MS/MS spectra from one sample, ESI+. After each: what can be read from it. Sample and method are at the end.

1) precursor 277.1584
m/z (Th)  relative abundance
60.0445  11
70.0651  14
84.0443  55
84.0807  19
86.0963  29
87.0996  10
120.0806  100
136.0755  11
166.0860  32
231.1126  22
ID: Tentative composition C11H22N3O5+. The selected precursor is its M+1 isotope peak. Estimated probability 0.57. It comes off at 54 s.

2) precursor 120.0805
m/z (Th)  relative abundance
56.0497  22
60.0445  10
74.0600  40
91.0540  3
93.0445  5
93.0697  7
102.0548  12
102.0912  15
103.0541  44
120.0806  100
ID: Ion formula C8H10N+; adduct and structure open. Possibly formed in the source. It comes off at 250 s.

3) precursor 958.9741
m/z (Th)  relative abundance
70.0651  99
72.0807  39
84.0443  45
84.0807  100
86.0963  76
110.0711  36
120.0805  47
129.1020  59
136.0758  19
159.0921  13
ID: By mass alone: 136.0758 C8H10NO+, 129.1020 C6H13N2O+, 120.0805 C8H10N+, 110.0711 C5H8N3+, 86.0963 C5H12N+, 84.0807 C5H10N+, 84.0443 C4H6NO+, 72.0807 C4H10N+, 70.0651 C4H8N+. It comes off at 358 s.

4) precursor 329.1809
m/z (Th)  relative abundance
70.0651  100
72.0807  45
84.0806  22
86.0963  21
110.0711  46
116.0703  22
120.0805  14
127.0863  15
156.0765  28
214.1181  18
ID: [M+H]+ of C14H24N4O5; a weak lead is Val-Asn-Pro, CC(C)C(N)C(=O)NC(CC(N)=O)C(=O)N1CCCC1C(=O)O or something close to it. Estimated probability 0.64. It comes off at 48 s.
Fragment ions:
  70.0651 C4H8N+
  72.0807 C4H10N+
  84.0806 C5H10N+
  86.0963 C5H12N+
  110.0711 C5H8N3+
  116.0703 C5H10NO2+
  120.0805 C8H10N+
  127.0863 C6H11N2O+
  156.0765 C6H10N3O2+
  214.1181 C9H16N3O3+
Chance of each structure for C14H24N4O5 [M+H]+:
  Val-Asn-Pro, CC(C)C(N)C(=O)NC(CC(N)=O)C(=O)N1CCCC1C(=O)O: 0.64
  other: 0.36

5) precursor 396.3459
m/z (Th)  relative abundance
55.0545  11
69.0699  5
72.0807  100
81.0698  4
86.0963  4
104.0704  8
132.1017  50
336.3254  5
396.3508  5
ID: Probably FA 18:1 amide of leucine, C24H45NO3, as [M+H]+. Estimated probability 0.73. It comes off at 207 s.
Fragment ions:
  55.0545 C4H7+
  69.0699 C5H9+
  72.0807 C4H10N+
  81.0698 C6H9+
  86.0963 C5H12N+
  104.0704 C4H10NO2+
  132.1017 C6H14NO2+
  336.3254 C22H42NO+ loss of C2H4O2
  396.3508 C24H46NO3+ precursor

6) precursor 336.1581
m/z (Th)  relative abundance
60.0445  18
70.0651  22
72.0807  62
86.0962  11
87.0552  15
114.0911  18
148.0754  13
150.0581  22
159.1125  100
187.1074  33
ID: [M+H]+ of C13H25N3O5S; a weak lead is Ser-Val-Met, CSCCC(NC(=O)C(NC(=O)C(N)CO)C(C)C)C(=O)O or something close to it. Class: Carboxylic acids and derivatives. Estimated probability 0.52. It comes off at 118 s.
Fragment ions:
  60.0445 C2H6NO+
  70.0651 C4H8N+
  72.0807 C4H10N+
  86.0962 C5H12N+
  87.0552 C3H7N2O+
  114.0911 C6H12NO+
  148.0754 C9H10NO+
  150.0581 C5H12NO2S+
  159.1125 C7H15N2O2+
  187.1074 C8H15N2O3+
Chance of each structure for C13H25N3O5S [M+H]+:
  Ser-Val-Met, CSCCC(NC(=O)C(NC(=O)C(N)CO)C(C)C)C(=O)O: 0.37
  other: 0.63

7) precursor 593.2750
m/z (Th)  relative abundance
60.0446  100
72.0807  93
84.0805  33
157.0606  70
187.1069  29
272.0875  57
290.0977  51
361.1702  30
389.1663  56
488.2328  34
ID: By mass alone: 157.0606 C6H9N2O3+, 84.0805 C5H10N+, 72.0807 C4H10N+, 60.0446 C2H6NO+. It comes off at 114 s.

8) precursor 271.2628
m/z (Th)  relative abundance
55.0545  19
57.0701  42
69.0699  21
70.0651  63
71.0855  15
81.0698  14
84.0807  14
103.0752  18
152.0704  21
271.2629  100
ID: By mass alone: 103.0752 C5H11O2+, 71.0855 C5H11+, 70.0651 C4H8N+, 69.0699 C5H9+, 57.0701 C4H9+, 55.0545 C4H7+. It comes off at 39 s.

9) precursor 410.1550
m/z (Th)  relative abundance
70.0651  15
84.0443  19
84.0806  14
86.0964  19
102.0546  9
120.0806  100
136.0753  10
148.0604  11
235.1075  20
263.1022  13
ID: [M+H]+ of C18H23N3O8; a weak lead is Asp-Phe-Glu, NC(CC(=O)O)C(=O)NC(Cc1ccccc1)C(=O)NC(CCC(=O)O)C(=O)O or something close to it. Estimated probability 0.52. It comes off at 120 s.
Fragment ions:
  70.0651 C4H8N+
  84.0443 C4H6NO+
  84.0806 C5H10N+
  86.0964 C5H12N+
  102.0546 C4H8NO2+
  120.0806 C8H10N+
  136.0753 C8H10NO+
  148.0604 C5H10NO4+
  235.1075 C12H15N2O3+
  263.1022 C13H15N2O4+
Chance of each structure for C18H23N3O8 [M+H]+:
  Asp-Phe-Glu, NC(CC(=O)O)C(=O)NC(Cc1ccccc1)C(=O)NC(CCC(=O)O)C(=O)O: 0.41
  other: 0.59

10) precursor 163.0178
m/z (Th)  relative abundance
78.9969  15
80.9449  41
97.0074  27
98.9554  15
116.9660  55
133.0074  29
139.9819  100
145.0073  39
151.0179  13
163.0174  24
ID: Losses from the precursor: H2O to 145.0073, CH2O to 133.0074. It comes off at 450 s.

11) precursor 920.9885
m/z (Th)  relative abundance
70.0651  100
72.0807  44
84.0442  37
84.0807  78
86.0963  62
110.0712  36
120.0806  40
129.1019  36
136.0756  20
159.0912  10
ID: By mass alone: 159.0912 C10H11N2+, 136.0756 C8H10NO+, 129.1019 C6H13N2O+, 120.0806 C8H10N+, 110.0712 C5H8N3+, 86.0963 C5H12N+, 84.0807 C5H10N+, 84.0442 C4H6NO+, 72.0807 C4H10N+, 70.0651 C4H8N+. It comes off at 359 s.

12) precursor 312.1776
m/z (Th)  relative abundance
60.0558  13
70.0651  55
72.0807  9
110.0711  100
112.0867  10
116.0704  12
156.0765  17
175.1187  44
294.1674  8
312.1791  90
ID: [M+H]+ of C12H21N7O3; a weak lead is arginylhistidine, N=C(N)NCCCC(N)C(=O)NC(Cc1cnc[nH]1)C(=O)O or something close to it. Class: Carboxylic acids and derivatives. Estimated probability 0.50. It comes off at 20 s.
Fragment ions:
  70.0651 C4H8N+
  72.0807 C4H10N+
  110.0711 C5H8N3+
  112.0867 C5H10N3+
  116.0704 C5H10NO2+
  156.0765 C6H10N3O2+
  175.1187 C6H15N4O2+
  294.1674 C12H20N7O2+ loss of H2O
  312.1791 C12H22N7O3+ precursor
Chance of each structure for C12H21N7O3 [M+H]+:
  arginylhistidine, N=C(N)NCCCC(N)C(=O)NC(Cc1cnc[nH]1)C(=O)O: 0.32
  histidylarginine, NC(N)=NCCCC(NC(=O)C(N)Cc1cnc[nH]1)C(=O)O: 0.05
  other: 0.63

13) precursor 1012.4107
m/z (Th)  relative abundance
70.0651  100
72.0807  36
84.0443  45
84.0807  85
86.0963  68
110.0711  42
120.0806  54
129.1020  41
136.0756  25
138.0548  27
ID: By mass alone: 138.0548 C7H8NO2+, 136.0756 C8H10NO+, 129.1020 C6H13N2O+, 120.0806 C8H10N+, 110.0711 C5H8N3+, 86.0963 C5H12N+, 84.0807 C5H10N+, 84.0443 C4H6NO+, 72.0807 C4H10N+, 70.0651 C4H8N+. It comes off at 156 s.

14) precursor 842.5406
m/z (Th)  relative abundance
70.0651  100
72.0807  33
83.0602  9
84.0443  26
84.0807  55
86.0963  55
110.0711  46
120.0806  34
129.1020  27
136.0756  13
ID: By mass alone: 136.0756 C8H10NO+, 129.1020 C6H13N2O+, 120.0806 C8H10N+, 110.0711 C5H8N3+, 86.0963 C5H12N+, 84.0807 C5H10N+, 84.0443 C4H6NO+, 83.0602 C4H7N2+, 72.0807 C4H10N+, 70.0651 C4H8N+. It comes off at 152 s.

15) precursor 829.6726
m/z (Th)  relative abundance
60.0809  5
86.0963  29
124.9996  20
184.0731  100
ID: Tentative composition C47H94N2O7P+. Estimated probability 0.64. It comes off at 273 s.
Fragment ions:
  60.0809 C3H10N+
  86.0963 C5H12N+
  124.9996 C2H6O4P+
  184.0731 C5H15NO4P+

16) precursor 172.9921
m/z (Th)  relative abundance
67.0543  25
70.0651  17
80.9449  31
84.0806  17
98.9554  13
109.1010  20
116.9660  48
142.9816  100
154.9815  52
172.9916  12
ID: Losses from the precursor: H2O to 154.9815, CH2O to 142.9816. It comes off at 104 s.

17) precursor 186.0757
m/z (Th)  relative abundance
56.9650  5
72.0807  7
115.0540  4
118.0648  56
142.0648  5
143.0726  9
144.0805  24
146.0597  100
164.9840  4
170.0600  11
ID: Ion formula C8H12NO4+; adduct and structure open. A better scan would help confirm this. Much of the strong signal is not assigned to this ion. It comes off at 122 s.

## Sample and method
Source: Mus musculus
Instrument: Q Exactive
Method: C8 reverse phase, positive ESI, Q Exactive Plus, ddMS2
Time: 89 days
Material: stomach tissue
Stomach position: left
Health: Chagas disease (infected)
Project: Mice GIMap Stomach Positive
